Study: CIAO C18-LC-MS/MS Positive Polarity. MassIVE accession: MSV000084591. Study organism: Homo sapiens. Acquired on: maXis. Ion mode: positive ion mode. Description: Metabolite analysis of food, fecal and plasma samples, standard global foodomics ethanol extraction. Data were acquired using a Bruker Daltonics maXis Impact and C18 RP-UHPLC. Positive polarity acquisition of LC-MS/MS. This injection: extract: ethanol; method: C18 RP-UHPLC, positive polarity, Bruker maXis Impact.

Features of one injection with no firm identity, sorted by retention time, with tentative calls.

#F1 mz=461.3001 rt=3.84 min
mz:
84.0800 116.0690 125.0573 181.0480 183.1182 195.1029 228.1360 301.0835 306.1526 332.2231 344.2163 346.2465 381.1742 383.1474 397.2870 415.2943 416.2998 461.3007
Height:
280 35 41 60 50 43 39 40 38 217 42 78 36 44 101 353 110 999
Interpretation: Ion formula probably C26H41N2O5+. This scan alone may not settle the call. Estimated probability 0.77.
Peaks: 84.0800 = C5H10N+; 195.1029 = C14H13N+•; 332.2231 = C23H28N2+•; 415.2943 = C25H39N2O3+ loss of CH2O2; 461.3007 = C26H41N2O5+ precursor

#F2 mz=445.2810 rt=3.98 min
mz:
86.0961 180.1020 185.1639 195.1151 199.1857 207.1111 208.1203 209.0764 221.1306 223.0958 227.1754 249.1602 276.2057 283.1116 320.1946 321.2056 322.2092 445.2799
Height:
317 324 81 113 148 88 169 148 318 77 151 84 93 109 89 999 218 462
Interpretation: Low-mass fragments fit 86.0961 C5H12N+.

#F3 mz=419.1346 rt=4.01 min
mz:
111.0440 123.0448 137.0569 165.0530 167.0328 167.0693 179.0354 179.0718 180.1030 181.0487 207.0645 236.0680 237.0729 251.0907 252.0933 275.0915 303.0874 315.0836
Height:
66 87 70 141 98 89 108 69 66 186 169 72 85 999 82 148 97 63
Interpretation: Ion C21H23O9+, likely [M+H]+ of C21H22O9; structure open. Estimated probability 0.84.
Peaks: 111.0440 = C6H7O2+; 167.0328 = C8H7O4+; 167.0693 = C9H11O3+; 181.0487 = C9H9O4+; 207.0645 = C11H11O4+; 251.0907 = C13H15O5+; 275.0915 = C15H15O5+

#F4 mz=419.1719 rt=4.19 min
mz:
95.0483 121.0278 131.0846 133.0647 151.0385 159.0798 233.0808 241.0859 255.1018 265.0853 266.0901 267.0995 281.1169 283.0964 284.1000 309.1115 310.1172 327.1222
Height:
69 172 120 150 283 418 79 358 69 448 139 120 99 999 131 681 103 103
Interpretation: Tentative formulas, best first: C23H23N4O4+, score 0.20. Low-mass fragments fit 131.0846 C10H11+.

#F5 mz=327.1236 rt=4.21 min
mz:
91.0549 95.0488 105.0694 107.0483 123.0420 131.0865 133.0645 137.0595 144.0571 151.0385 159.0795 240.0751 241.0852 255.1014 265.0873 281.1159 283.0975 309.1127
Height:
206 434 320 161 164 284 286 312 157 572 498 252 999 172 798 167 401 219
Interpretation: Neutral losses: H2O to 309.1127. Low-mass fragments fit 105.0694 C8H9+, 95.0488 C6H7O+.

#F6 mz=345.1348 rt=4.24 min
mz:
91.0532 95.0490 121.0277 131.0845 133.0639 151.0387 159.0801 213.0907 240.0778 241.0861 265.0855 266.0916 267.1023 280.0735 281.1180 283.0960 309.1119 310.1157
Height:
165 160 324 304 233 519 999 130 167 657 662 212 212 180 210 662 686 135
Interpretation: Probably not a sample metabolite as such: calcium adduct ion, CaC10H28N3O5Cl+. Estimated probability 0.64.

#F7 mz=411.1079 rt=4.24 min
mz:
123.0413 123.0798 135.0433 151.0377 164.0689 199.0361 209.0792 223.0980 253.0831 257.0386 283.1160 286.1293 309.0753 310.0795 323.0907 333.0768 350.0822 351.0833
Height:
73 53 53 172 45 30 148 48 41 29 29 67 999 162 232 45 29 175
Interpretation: No confident match or formula.

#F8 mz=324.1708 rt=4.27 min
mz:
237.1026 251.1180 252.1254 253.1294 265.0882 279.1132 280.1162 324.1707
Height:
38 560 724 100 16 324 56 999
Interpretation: Tentatively COc1ccc(-c2nc3ccc(C)cn3c2CC(=O)N(C)C)cc1 or a related isomer (C19H21N3O2, [M+H]+). Estimated probability 0.52.
Peaks: 237.1026 = C15H13N2O+ loss of C4H9NO; 251.1180 = C16H15N2O+ loss of C3H7NO; 252.1254 = C16H16N2O+•; 324.1707 = C19H22N3O2+ precursor
Possible structures for C19H21N3O2 [M+H]+ (probability): COc1ccc(-c2nc3ccc(C)cn3c2CC(=O)N(C)C)cc1 13%; Cc1ccc(-c2[nH]c3cc(=O)c(C)cn3c2CC(=O)N(C)C)cc1 6%; Cc1ccc(-c2nc3c(O)cc(C)cn3c2CC(=O)N(C)C)cc1 5%; something else 76%

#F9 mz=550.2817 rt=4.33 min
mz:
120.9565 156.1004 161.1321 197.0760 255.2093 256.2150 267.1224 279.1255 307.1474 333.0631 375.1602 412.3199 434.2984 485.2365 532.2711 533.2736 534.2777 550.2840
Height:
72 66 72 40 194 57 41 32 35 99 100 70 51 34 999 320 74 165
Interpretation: The ion is C27H45NNaO7S+. This ion alone may not settle the call.

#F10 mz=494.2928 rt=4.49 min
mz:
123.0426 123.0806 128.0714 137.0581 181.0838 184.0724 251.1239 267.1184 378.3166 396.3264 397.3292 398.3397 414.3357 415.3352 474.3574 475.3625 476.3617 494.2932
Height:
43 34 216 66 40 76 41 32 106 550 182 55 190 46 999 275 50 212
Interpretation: Ion formula probably C27H44NO5S+. This scan alone may not settle the call. Some main peaks are unassigned, so the spectrum may be mixed.

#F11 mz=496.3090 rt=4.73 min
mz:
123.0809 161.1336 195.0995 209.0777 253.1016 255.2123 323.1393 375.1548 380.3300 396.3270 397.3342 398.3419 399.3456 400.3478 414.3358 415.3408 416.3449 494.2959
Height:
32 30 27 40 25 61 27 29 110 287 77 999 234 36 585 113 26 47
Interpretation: Ion C27H46NO5S+, likely [M+H]+ of C27H45NO5S; structure open. Estimated probability 0.76.
Peaks: 396.3270 = C24H46NOS+ loss of C3O4; 398.3419 = C27H44NO+ loss of H2O4S; 414.3358 = C27H44NO2+ loss of H2O3S
Possible structures for C27H45NO5S [M+H]+ (probability): CC(C)CCCC(C)C1CCC2C3CC(=NO)C4=CC(OS(=O)(=O)O)CCC4(C)C3CCC12C 34%; something else 66%

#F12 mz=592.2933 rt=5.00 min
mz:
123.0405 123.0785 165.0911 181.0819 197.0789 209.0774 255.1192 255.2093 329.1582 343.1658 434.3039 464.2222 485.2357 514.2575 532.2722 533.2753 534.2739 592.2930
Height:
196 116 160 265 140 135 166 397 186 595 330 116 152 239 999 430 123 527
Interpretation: Ion C29H47NNaO8S+, likely [M+Na]+ of C29H47NO8S; structure open. This scan alone may not settle the call. Estimated probability 0.70.
Peaks: 165.0911 = C10H13O2+; 255.2093 = C19H27+; 329.1582 = C16H25O7+; 485.2357 = C28H37O5S+; 514.2575 = C27H41NNaO5S+ loss of C2H6O3; 532.2722 = C29H42NO6S+ loss of H5NaO2; 592.2930 = C29H47NNaO8S+ precursor

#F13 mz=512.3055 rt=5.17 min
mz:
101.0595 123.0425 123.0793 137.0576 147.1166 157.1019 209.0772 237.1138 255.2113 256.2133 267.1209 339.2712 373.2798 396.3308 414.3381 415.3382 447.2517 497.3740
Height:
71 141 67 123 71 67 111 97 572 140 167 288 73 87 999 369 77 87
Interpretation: Low-mass fragments fit 147.1166 C11H15+, 101.0595 C5H9O2+.

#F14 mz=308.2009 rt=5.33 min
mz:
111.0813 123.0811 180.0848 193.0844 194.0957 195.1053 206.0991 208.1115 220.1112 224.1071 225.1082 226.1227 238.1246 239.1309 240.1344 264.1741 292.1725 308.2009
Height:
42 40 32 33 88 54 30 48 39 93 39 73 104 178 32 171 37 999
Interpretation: Ion formula probably C21H26NO+. This scan alone may not settle the call.

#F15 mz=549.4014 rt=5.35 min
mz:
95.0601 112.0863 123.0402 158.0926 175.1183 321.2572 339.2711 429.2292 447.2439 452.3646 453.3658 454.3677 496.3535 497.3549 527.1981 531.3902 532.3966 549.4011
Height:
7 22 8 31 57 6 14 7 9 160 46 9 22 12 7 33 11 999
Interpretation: The ion is C30H53N4O5+.

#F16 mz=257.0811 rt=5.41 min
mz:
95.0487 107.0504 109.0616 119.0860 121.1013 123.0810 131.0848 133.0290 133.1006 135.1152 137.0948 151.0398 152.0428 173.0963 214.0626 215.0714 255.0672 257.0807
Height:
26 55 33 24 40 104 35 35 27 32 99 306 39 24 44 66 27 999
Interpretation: Ion formula probably C15H13O4+. Possibly formed in the source.

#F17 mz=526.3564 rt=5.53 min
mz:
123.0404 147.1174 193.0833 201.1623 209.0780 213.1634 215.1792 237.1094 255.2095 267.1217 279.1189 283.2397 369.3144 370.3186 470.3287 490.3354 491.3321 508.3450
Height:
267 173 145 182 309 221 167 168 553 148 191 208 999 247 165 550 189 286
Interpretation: Ion C29H52NO5S+, likely [M+H]+ of C29H51NO5S; structure open. Class: Steroids and steroid derivatives. This scan alone may not settle the call. Estimated probability 0.91.
Peaks: 201.1623 = C15H21+; 213.1634 = C16H21+; 215.1792 = C16H23+; 255.2095 = C19H27+; 267.1217 = C14H19O5+; 279.1189 = C19H19S+; 369.3144 = C26H41O+; 470.3287 = C26H48NO4S+ loss of C3H4O; 490.3354 = C29H48NO3S+ loss of 2 H2O; 508.3450 = C29H50NO4S+ loss of H2O

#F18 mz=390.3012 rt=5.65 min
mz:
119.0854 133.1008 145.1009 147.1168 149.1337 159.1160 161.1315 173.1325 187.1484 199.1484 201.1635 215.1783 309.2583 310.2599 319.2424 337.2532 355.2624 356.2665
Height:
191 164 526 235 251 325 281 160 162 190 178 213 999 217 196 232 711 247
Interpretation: The ion is C24H40NO3+. Class: Steroids and steroid derivatives. Estimated probability 0.98.
Peaks: 119.0854 = C9H11+; 133.1008 = C10H13+; 145.1009 = C11H13+; 147.1168 = C11H15+; 159.1160 = C12H15+; 161.1315 = C12H17+; 173.1325 = C13H17+; 187.1484 = C14H19+; 199.1484 = C15H19+; 201.1635 = C15H21+; 215.1783 = C16H23+; 319.2424 = C24H31+ loss of H9NO3; 355.2624 = C24H35O2+ loss of H2O + NH3
Possible structures (probability): CC(CCC(=O)O)C1CCC2C3=CCC4CCCCC4(C)C3CC(=O)C21C as [M+NH4]+ (in silico) 7%; CC(CCC(=O)O)C1CCC2C3CCC4CC(N)CCC4(C)C3CC(=O)C12C as [M+H]+ (in silico) 3%; something else 90%

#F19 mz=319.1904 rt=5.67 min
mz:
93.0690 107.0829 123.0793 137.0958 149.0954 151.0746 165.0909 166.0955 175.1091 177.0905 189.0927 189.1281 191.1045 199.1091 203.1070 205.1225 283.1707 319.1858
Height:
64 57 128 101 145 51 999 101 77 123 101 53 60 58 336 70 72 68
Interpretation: Ion C19H27O4+, likely [M+H]+ of C19H26O4; structure open. Estimated probability 0.82.
Peaks: 93.0690 = C7H9+; 137.0958 = C9H13O+; 149.0954 = C10H13O+; 151.0746 = C9H11O2+; 165.0909 = C10H13O2+; 177.0905 = C11H13O2+; 203.1070 = C13H15O2+; 205.1225 = C13H17O2+; 319.1858 = C19H27O4+ precursor
Possible structures for C19H26O4 [M+H]+ (probability): Cc1c(C)c2c(c(C)c1O)C=CC(C)(CCCC(C)C(=O)O)O2 (in silico) 12%; something else 88%

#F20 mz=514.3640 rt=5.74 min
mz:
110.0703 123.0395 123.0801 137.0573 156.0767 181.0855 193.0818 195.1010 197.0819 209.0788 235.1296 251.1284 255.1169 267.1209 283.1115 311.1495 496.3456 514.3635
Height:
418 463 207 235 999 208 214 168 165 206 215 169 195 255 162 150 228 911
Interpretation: Ion formula probably C30H48N3O4+. Estimated probability 0.56.
Peaks: 110.0703 = C5H8N3+; 156.0767 = C6H10N3O2+; 181.0855 = C10H13O3+; 195.1010 = C11H15O3+; 255.1169 = C20H15+; 267.1209 = C12H17N3O4+•; 311.1495 = C19H21NO3+•; 514.3635 = C30H48N3O4+ precursor

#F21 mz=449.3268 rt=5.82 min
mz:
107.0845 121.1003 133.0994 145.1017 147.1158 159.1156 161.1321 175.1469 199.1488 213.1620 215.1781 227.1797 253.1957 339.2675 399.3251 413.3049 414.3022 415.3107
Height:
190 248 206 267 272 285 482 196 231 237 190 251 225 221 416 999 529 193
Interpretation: [M+H-H2O]+ of C27H46O6; probably CC(CCCC(CO)C(=O)O)C1CCC2C3C(O)CC4CC(O)CCC4(C)C3CC(O)C12C or a near isomer. Class: Steroids and steroid derivatives. Estimated probability 0.71.
Peaks: 107.0845 = C8H11+; 145.1017 = C11H13+; 147.1158 = C11H15+; 159.1156 = C12H15+; 161.1321 = C12H17+; 175.1469 = C13H19+; 215.1781 = C16H23+; 227.1797 = C17H23+; 339.2675 = C24H35O+; 413.3049 = C27H41O3+ loss of 2 H2O

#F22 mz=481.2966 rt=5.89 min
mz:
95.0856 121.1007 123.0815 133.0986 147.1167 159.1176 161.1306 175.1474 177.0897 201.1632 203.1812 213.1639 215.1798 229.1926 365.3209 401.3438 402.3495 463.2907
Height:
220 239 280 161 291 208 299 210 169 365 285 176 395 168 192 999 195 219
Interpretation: Ion formula probably C27H45O5S+. This scan alone may not settle the call.

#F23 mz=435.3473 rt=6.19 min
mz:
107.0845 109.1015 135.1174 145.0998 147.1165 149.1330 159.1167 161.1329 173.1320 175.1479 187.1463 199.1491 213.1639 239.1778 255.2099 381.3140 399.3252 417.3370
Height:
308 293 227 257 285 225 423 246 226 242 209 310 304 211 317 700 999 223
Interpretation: [M+H-H2O]+ of C27H48O5; probably Latimerol, CC(CCCC(CO)CO)C1CCC2C3C(O)CC4CC(O)CCC4(C)C3CC(O)C12C or a near isomer. Class: Steroids and steroid derivatives. Estimated probability 0.81.
Peaks: 107.0845 = C8H11+; 109.1015 = C8H13+; 135.1174 = C10H15+; 145.0998 = C11H13+; 147.1165 = C11H15+; 149.1330 = C11H17+; 159.1167 = C12H15+; 161.1329 = C12H17+; 173.1320 = C13H17+; 175.1479 = C13H19+; 213.1639 = C16H21+; 239.1778 = C18H23+; 381.3140 = C27H41O+ loss of 3 H2O; 399.3252 = C27H43O2+ loss of 2 H2O

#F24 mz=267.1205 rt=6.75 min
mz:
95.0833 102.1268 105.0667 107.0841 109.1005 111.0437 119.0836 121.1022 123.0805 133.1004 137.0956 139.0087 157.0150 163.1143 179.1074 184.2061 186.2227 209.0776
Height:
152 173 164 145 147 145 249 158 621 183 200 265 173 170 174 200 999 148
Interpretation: Neutral losses: C6H10O5 to 105.0667. Low-mass fragments fit 137.0956 C9H13O+, 133.1004 C10H13+, 111.0437 C6H7O2+, 109.1005 C8H13+, 102.1268 C6H16N+.

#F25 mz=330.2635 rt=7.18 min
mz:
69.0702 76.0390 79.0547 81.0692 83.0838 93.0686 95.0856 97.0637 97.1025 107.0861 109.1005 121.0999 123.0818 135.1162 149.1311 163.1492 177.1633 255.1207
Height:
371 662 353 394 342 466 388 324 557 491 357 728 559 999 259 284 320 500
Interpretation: Low-mass fragments fit 109.1005 C8H13+, 95.0856 C7H11+, 81.0692 C6H9+, 76.0390 C2H6NO2+, 69.0702 C5H9+.
